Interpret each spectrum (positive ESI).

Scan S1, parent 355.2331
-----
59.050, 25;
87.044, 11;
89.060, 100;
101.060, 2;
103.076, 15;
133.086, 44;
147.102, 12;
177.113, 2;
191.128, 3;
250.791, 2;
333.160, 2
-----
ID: [M+H]+ of C16H34O8; a weak lead is COCCOCCOCCOCCOCCOCCOCCCO or something close to it. Confidence 0.51. Eluted at 2.8 min.
Peaks: 59.050 C3H7O+; 87.044 C4H7O2+; 89.060 C4H9O2+; 103.076 C5H11O2+; 133.086 C6H13O3+; 147.102 C7H15O3+
Structure candidates for C16H34O8 [M+H]+, most likely first: COCCOCCOCCOCCOCCOCCOCCOC 0.23; COCCOCCOCCOCCOCCOCCOCCCO 0.05; other 0.72

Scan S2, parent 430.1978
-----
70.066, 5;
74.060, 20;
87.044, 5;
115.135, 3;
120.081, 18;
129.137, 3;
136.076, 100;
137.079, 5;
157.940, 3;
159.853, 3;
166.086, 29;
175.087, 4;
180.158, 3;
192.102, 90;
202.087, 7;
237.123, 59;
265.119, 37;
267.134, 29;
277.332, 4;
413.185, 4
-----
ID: Likely Tyr-Thr-Phe, CC(O)C(NC(=O)C(N)Cc1ccc(O)cc1)C(=O)NC(Cc1ccccc1)C(=O)O or a close isomer (C22H27N3O6, [M+H]+). Confidence 0.75. Eluted at 2.7 min.
Peaks: 70.066 C4H8N+; 74.060 C3H8NO+; 87.044 C4H7O2+; 120.081 C8H10N+; 136.076 C8H10NO+; 166.086 C9H12NO2+; 192.102 C11H14NO2+; 202.087 C12H12NO2+; 237.123 C12H17N2O3+; 265.119 C13H17N2O4+; 267.134 C13H19N2O4+
Structure candidates for C22H27N3O6 [M+H]+, most likely first: Tyr-Thr-Phe, CC(O)C(NC(=O)C(N)Cc1ccc(O)cc1)C(=O)NC(Cc1ccccc1)C(=O)O 0.75; other 0.25

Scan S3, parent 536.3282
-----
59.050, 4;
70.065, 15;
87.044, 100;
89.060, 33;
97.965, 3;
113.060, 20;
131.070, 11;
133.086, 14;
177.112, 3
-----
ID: Likely formula C22H46O13 ([M+NH4]+, ion C22H50NO13+). Confidence 0.83. Eluted at 2.7 min.
Peaks: 59.050 C3H7O+; 87.044 C4H7O2+; 89.060 C4H9O2+; 113.060 C6H9O2+; 131.070 C6H11O3+; 133.086 C6H13O3+

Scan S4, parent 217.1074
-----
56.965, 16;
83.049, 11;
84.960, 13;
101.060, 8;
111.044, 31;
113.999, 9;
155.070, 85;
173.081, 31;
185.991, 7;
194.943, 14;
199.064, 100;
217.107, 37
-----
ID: The ion is C10H17O5+. A better scan would help confirm this. Confidence 0.97. Eluted at 2.8 min.
Peaks: 83.049 C5H7O+; 101.060 C5H9O2+; 111.044 C6H7O2+; 155.070 C8H11O3+ (C2H6O2 lost); 173.081 C8H13O4+ (C2H4O lost); 217.107 C10H17O5+ precursor

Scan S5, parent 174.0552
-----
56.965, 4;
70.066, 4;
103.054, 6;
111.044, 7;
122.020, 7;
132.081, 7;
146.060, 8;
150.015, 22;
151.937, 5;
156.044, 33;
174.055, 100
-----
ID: The ion is C10H8NO2+. Eluted at 2.8 min.

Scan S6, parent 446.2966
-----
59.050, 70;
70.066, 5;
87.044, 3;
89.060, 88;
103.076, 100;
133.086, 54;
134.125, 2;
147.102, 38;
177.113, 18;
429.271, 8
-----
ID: [M+NH4]+ of C19H40O10, probably nonaethylene glycol monomethyl ether, COCCOCCOCCOCCOCCOCCOCCOCCOCCO. Confidence 0.74. Eluted at 2.9 min.
Peaks: 59.050 C3H7O+; 89.060 C4H9O2+; 103.076 C5H11O2+ (*CCOCCOC); 133.086 C6H13O3+; 147.102 C7H15O3+ (*CCOCCOCCOC); 177.113 C8H17O4+; 429.271 C19H41O10+ (NH3 lost)
Structure candidates for C19H40O10 [M+NH4]+, most likely first: nonaethylene glycol monomethyl ether, COCCOCCOCCOCCOCCOCCOCCOCCOCCO 0.74; other 0.26

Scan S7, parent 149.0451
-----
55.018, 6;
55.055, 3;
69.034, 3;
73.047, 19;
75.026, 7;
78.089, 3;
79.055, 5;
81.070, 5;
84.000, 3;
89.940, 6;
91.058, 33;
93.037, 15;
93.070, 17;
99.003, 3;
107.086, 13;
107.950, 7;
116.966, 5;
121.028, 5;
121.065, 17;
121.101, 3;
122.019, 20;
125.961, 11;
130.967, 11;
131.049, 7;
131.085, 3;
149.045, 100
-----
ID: Low-mass fragments fit 79.055 C6H7+, 69.034 C4H5O+, 55.018 C3H3O+. Eluted at 2.9 min.

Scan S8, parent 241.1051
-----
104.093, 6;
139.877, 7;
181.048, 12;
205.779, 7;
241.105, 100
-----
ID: Best ion formula, uncertain: C10H18NaO5+. A better scan would help confirm this. Eluted at 2.9 min.

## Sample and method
Organism: Homo sapiens
MS platform: Q Exactive
Sample metadata: time: 10:00 h; extract: 80% methanol; material: saliva
Title: SEED - Saliva Dataset
MassIVE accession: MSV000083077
